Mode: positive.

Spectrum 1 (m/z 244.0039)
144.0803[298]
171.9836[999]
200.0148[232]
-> Precursor loses CO2 to 200.0148. Candidate ion formulas, none certain: C10H7NNaO3S+ (60% of fragment height). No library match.

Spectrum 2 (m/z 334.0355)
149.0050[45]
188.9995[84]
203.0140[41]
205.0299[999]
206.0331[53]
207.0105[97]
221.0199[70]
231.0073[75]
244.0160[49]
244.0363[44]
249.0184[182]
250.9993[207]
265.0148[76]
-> Reads as iron adduct ion (FeC14H16NO5+).

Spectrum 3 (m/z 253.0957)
180.0800[999] = C13H10N+ (C2H3NO2 lost)
181.0876[50]
182.0956[300] = C13H12N+ (C2HNO2 lost)
208.0744[45] = C14H10NO+ (CH3NO lost)
210.0906[500] = C14H12NO+ (HNCO lost)
236.0692[104] = C15H10NO2+ (NH3 lost)
-> Tentatively Oxcarbazepine, NC(=O)N1c2ccccc2CC(=O)c2ccccc21 (C15H12N2O2, [M+H]+). Class: Benzazepines.
Candidates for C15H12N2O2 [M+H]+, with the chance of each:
Oxcarbazepine, NC(=O)N1c2ccccc2CC(=O)c2ccccc21 0.61
Carbamazepine-10,11-epoxide, NC(=O)N1c2ccccc2C2OC2c2ccccc21 0.19
not listed 0.20

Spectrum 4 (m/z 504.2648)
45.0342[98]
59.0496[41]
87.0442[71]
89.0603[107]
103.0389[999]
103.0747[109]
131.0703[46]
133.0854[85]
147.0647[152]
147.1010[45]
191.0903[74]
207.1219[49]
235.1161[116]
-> Candidate ion formulas, none certain: C20H42NO13+ (100% of fragment height). Top candidate: [M+NH4]+ of C20H38O13. If C20H42NO13+: main product ions: 235.1161 C10H19O6+, 207.1219 C9H19O5+, 191.0903 C8H15O5+, 147.1010 C7H15O3+, 147.0647 C6H11O4+, 133.0854 C6H13O3+, 131.0703 C6H11O3+, 103.0747 C5H11O2+, 103.0389 C4H7O3+, 89.0603 C4H9O2+, 87.0442 C4H7O2+, 59.0496 C3H7O+, 45.0342 C2H5O+. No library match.

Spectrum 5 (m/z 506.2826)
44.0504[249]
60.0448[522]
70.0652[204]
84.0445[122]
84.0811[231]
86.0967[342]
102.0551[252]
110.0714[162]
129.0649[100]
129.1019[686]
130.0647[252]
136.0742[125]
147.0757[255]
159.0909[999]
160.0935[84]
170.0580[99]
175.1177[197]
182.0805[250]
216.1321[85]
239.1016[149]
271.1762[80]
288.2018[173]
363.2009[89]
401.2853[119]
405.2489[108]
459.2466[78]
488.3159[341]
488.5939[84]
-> Fragments with one fitting formula: 102.0551 C4H8NO2+, 86.0967 C5H12N+, 84.0811 C5H10N+, 84.0445 C4H6NO+, 70.0652 C4H8N+, 60.0448 C2H6NO+, 44.0504 C2H6N+. Commonly read as 86.0967 (leucine or isoleucine immonium), 84.0811 (lysine or pipecolate immonium), 70.0652 (proline immonium), though other structures fit. No confident formula. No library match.

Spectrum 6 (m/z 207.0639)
43.0183[168] = C2H3O+
55.0182[33] = C3H3O+
67.0189[23] = C4H3O+
77.0387[162] = C6H5+
79.0541[83] = C6H7+
83.0128[151] = C4H3O2+
91.0532[37] = C7H7+
95.0491[47] = C6H7O+
95.0862[35]
105.0373[31]
105.0705[137] = C8H9+
107.0497[80] = C7H7O+
109.0653[26] = C7H9O+ (C4H2O3 lost)
115.0533[37] = C9H7+ (C2H4O4 lost)
119.0858[41] = C9H11+ (C2O4 lost)
123.0429[49] = C7H7O2+ (C4H4O2 lost)
130.9705[25]
133.0650[105] = C9H9O+ (C2H2O3 lost)
149.0565[28]
151.0750[69] = C9H11O2+ (C2O2 lost)
161.0600[45] = C10H9O2+ (CH2O2 lost)
163.0346[32]
165.0557[61] = C9H9O3+ (C2H2O lost)
167.0330[24] = C8H7O4+ (C3H4 lost)
178.0626[486]
179.0686[216]
192.1075[29]
207.0644[999] = C11H11O4+ (precursor)
-> C11H11O4+; most likely C11H10O4 as [M+H]+. No structure assigned.
Candidates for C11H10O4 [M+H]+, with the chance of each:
6-(furan-2-yl)-4-hydroxy-3,5-dimethylpyran-2-one, Cc1c(-c2ccco2)oc(=O)c(C)c1O 0.14
not listed 0.86

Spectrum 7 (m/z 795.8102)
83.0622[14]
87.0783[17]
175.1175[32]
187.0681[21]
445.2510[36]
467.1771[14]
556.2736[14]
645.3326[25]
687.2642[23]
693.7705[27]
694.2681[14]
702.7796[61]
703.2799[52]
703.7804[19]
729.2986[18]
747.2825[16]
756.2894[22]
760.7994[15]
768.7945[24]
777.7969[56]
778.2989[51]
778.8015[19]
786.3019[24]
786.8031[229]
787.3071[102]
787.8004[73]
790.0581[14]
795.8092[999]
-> Precursor loses H2O to 777.7969, HCN to 768.7945. No confident formula. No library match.

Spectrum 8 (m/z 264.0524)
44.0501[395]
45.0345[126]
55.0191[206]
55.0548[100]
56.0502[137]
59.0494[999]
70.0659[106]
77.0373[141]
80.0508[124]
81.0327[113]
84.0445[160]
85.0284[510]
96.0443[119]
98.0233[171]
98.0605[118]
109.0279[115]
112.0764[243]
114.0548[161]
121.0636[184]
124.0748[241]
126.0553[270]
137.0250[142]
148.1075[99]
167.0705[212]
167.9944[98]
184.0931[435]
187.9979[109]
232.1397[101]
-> Fragments with one fitting formula: 114.0548 C5H8NO2+, 85.0284 C4H5O2+, 84.0445 C4H6NO+, 80.0508 C5H6N+, 70.0659 C4H8N+, 59.0494 C3H7O+, 56.0502 C3H6N+, 55.0548 C4H7+, 55.0191 C3H3O+, 45.0345 C2H5O+, 44.0501 C2H6N+. Commonly read as 84.0445 (glutamate or glutamine fragment), though other structures fit. No confident formula. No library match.

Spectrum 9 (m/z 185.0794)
43.0188[999] = C2H3O+
55.0182[449] = C3H3O+
56.9440[153]
57.0345[242] = C3H5O+
59.0509[143]
69.0339[290] = C4H5O+
70.9587[286]
71.0481[145] = C4H7O+
79.0530[128] = C6H7+
82.0423[86]
83.0492[101] = C5H7O+
84.9388[115]
85.9428[178]
96.0576[154]
97.0274[105] = C5H5O2+ (C4H8O2 lost)
99.9418[130]
108.9628[82]
113.0584[83] = C6H9O2+ (C3H4O2 lost)
121.1019[83]
122.9672[243]
124.9589[84]
125.0605[416] = C7H9O2+ (C2H4O2 lost)
135.0410[123]
139.0738[85] = C8H11O2+ (CH2O2 lost)
139.0995[241]
142.0628[79]
143.0694[251] = C7H11O3+ (C2H2O lost)
169.0635[86]
-> Best ion formula, uncertain: C9H13O4+.

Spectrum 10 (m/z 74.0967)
42.0342[82]
44.0507[999] = C2H6N+ (C2H6 lost)
44.9928[332]
46.0301[342]
46.0658[666] = C2H8N+ (C2H4 lost)
46.5095[338]
56.0496[104]
56.9356[478]
58.0635[51] = C3H8N+ (CH4 lost)
74.0974[246] = C4H12N+ (precursor)
-> Best ion formula, uncertain: C4H12N+.

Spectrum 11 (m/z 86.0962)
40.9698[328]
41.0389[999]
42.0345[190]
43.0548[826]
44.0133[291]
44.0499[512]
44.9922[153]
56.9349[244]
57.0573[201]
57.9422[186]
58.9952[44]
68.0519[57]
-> Precursor loses C3H6 to 44.0499, C2H7N to 41.0389. Candidate ion formulas, none certain: C5H12N+ (49% of fragment height). Top candidate: [M+H]+ of C5H11N. If C5H12N+: fragments: 44.0499 C2H6N+, 43.0548 C3H7+, 42.0345 C2H4N+, 41.0389 C3H5+. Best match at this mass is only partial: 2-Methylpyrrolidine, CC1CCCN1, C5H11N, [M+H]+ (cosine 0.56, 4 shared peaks).

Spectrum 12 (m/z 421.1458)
84.9589[23]
86.0976[14]
100.1106[17]
123.0655[13] = C4H11O4+
155.0150[15]
162.9994[27] = C6H4NaO4+
166.0493[13]
175.1173[19]
181.0058[16]
217.0296[20]
245.0822[36] = C14H13O4+
245.1134[165] = C13H18NaO3+
246.1194[22]
251.1140[15] = C10H19O7+
281.0995[11]
297.1367[13]
303.1084[18] = C13H19O8+
314.0388[19]
333.0970[16]
341.1297[40]
361.1227[93] = C17H22NaO7+ (C2H4O2 lost)
362.1265[13]
375.1385[15] = C18H24NaO7+ (CH2O2 lost)
376.0203[11]
403.1322[104] = C19H24NaO8+ (H2O lost)
403.9551[15]
404.1331[32]
421.1458[999] = C19H26NaO9+ (precursor)
-> Best ion formula, uncertain: C19H26NaO9+.

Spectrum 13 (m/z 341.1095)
57.0699[86] = C4H9+
100.1116[46] = C6H14N+
104.1076[41]
160.0587[49]
197.1156[47]
204.0500[90]
253.1349[54]
253.1734[41]
279.1086[438] = C15H16N2NaO2+ (CH2O3 lost)
313.1047[48]
323.0980[999] = C16H16N2NaO4+ (H2O lost)
323.1827[67]
324.0978[41]
341.1087[289] = C16H18N2NaO5+ (precursor)
-> Best ion formula, uncertain: C16H18N2NaO5+.

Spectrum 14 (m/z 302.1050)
162.0548[49] = C9H8NO2+
227.0758[68]
228.1009[88] = C14H14NO2+ (C2H2O3 lost)
241.0936[114]
242.0995[220]
256.0964[999] = C15H14NO3+ (CH2O2 lost)
284.1022[67]
-> Best ion formula, uncertain: C16H16NO5+. This ion alone may not settle the call.

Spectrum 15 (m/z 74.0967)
42.0338[261]
44.0496[662] = C2H6N+ (C2H6 lost)
46.0659[999] = C2H8N+ (C2H4 lost)
56.9342[218]
-> Best ion formula, uncertain: C4H12N+.

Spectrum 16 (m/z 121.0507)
41.0387[24]
43.0298[34]
52.0187[37] = C3H2N+ (C2H3N3 lost)
67.0296[186] = C3H3N2+ (C2H2N2 lost)
77.0389[57]
79.0545[40]
91.0546[35]
94.0400[541] = C4H4N3+ (HCN lost)
121.0506[999] = C5H5N4+ (precursor)
-> [M+H]+ of C5H4N4, probably Purine, c1ncc2nc[nH]c2n1.
Candidates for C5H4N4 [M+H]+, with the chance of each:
Purine, c1ncc2nc[nH]c2n1 0.84
not listed 0.16

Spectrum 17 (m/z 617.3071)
132.0675[15]
150.0662[22]
165.0902[125] = C10H13O2+
289.1876[19]
441.2731[375] = C26H37N2O4+
442.2761[51]
617.3048[999] = C32H45N2O10+ (precursor)
-> Tentatively COc1ccc(CCN(CCCC(C#N)(c2ccc(OC)c(OC)c2)C(C)C)C2OC(C(=O)O)C(O)C(O)C2O)cc1OC (C32H44N2O10, [M+H]+).
Candidates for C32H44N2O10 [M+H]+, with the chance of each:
COc1ccc(CCN(CCCC(C#N)(c2ccc(OC)c(OC)c2)C(C)C)C2OC(C(=O)O)C(O)C(O)C2O)cc1OC 0.61
not listed 0.39

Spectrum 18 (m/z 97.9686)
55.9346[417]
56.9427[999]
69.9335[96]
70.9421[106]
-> Likely inorganic or metal-containing ion.

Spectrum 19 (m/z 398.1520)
172.0955[89] = C8H14NO3+
253.0773[999]
254.0804[70]
279.0919[152]
398.1512[502] = C21H24N3O3S+ (precursor)
-> [M+H]+ of C21H23N3O3S, probably O=C(O)COCCN1CCN(C2=Nc3ccccc3Sc3ccccc32)CC1. Class: Benzothiazepines.
Candidates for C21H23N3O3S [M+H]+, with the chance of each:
O=C(O)COCCN1CCN(C2=Nc3ccccc3Sc3ccccc32)CC1 0.74
not listed 0.26

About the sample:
Source: Homo sapiens
Mass spectrometer: 6545 Q-TOF LC/MS
Dataset: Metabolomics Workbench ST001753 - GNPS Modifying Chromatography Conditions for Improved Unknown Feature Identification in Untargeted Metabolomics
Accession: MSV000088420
